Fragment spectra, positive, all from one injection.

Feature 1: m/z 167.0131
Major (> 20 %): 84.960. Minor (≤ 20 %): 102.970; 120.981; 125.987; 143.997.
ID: Likely inorganic or metal-containing ion. Retention time: 116 s.

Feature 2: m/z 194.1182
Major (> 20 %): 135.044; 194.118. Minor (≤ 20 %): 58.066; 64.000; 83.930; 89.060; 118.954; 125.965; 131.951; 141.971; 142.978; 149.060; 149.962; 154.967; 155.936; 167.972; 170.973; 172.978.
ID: Ion formula probably C11H16NO2+. Retention time: 102 s.
Peak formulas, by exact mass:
- 194.118 C11H16NO2+ (precursor)
- 149.060 C9H9O2+ (C2H7N lost)
- 135.044 C8H7O2+ (C3H9N lost)
- 58.066 C3H8N+
Candidates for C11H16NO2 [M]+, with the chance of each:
- (3-carboxyphenyl)methyl-trimethylazanium, C[N+](C)(C)Cc1cccc(C(=O)O)c1 0.47
- (4-carboxyphenyl)methyl-trimethylazanium, C[N+](C)(C)Cc1ccc(C(=O)O)cc1 0.05
- none of these 0.48

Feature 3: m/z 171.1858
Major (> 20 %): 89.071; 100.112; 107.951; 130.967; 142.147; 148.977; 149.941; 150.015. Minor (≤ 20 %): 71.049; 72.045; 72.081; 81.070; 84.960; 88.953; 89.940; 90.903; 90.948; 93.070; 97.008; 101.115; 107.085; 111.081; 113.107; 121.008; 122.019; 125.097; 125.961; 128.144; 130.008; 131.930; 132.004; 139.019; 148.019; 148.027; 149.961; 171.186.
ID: The ion is C10H23N2+. A better scan would help confirm this. Much of the strong signal is not assigned to this ion. Retention time: 116 s.

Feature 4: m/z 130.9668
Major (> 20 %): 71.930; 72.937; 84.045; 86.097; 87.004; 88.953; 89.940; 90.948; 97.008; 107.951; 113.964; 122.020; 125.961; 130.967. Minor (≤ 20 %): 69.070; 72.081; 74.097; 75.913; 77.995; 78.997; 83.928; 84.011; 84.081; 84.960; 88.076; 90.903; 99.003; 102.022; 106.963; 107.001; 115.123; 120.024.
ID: Likely iron adduct ion: FeC2H5NO2+. Retention time: 104 s.

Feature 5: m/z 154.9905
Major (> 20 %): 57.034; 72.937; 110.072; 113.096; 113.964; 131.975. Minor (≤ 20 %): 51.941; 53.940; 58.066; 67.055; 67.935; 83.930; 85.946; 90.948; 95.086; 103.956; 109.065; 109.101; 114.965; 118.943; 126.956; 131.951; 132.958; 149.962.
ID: Likely inorganic or metal-containing ion. Retention time: 117 s.

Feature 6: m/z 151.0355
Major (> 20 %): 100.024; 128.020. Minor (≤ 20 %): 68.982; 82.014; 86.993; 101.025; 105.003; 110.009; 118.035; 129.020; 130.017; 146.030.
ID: Likely magnesium adduct ion: MgC5H7N2O2+. Retention time: 112 s.

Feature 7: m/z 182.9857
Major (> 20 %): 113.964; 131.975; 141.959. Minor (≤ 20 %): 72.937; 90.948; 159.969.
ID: Likely inorganic or metal-containing ion. Retention time: 118 s.

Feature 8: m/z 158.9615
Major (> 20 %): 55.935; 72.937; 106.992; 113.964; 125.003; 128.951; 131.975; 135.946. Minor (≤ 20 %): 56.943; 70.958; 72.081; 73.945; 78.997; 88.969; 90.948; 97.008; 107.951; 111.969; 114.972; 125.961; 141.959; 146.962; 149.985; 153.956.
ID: Likely inorganic or metal-containing ion. Retention time: 109 s.

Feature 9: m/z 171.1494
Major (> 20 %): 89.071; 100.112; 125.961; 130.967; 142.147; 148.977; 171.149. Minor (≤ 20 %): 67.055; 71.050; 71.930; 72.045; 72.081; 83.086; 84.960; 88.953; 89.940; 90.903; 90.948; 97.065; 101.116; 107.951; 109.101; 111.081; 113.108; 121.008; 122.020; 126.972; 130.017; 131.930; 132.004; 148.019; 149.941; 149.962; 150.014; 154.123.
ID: C9H19N2O+; most likely C9H18N2O as [M+H]+. No structure assigned. Much of the strong signal is not assigned to this ion. Retention time: 112 s.

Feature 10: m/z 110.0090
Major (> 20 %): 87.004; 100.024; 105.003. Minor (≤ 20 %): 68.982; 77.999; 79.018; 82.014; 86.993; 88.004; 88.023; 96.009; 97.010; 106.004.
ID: Likely magnesium adduct ion: MgC3H4NO2+. Retention time: 112 s.

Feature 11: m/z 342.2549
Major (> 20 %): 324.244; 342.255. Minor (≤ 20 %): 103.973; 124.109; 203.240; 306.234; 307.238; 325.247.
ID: Mass differences fit H2O to 324.244, 2 H2O to 306.234. Tentative formulas, best first: C21H32N3O+ (score 0.35, explains 33%). Retention time: 119 s.

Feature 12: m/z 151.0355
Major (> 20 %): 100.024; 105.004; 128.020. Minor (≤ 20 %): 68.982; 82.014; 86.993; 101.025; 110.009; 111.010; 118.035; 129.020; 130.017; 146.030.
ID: Likely magnesium adduct ion: MgC5H7N2O2+. Retention time: 102 s.

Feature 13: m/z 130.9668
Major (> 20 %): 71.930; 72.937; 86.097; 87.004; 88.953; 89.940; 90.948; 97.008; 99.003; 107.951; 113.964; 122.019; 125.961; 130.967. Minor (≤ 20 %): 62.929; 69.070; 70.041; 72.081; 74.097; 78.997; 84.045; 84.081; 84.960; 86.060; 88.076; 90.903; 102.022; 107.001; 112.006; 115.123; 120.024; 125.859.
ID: Likely iron adduct ion: FeC2H5NO2+. Retention time: 114 s.

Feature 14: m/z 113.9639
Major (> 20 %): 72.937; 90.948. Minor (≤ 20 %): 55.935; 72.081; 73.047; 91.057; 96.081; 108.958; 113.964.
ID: Likely iron adduct ion: FeC2H4NO+. Retention time: 114 s.

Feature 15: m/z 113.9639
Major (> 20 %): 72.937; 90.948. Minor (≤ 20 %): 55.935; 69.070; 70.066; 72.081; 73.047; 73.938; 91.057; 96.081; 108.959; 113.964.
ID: Likely iron adduct ion: FeC2H4NO+. Retention time: 103 s.

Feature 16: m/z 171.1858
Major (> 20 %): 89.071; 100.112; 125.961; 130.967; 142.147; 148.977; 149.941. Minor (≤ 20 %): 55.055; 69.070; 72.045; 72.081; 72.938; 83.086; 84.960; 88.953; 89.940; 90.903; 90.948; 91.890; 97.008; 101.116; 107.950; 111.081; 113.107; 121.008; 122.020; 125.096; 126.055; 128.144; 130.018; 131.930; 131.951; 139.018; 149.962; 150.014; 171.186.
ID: Ion formula probably C10H23N2+. A better scan would help confirm this. Much of the strong signal is not assigned to this ion. Retention time: 105 s.

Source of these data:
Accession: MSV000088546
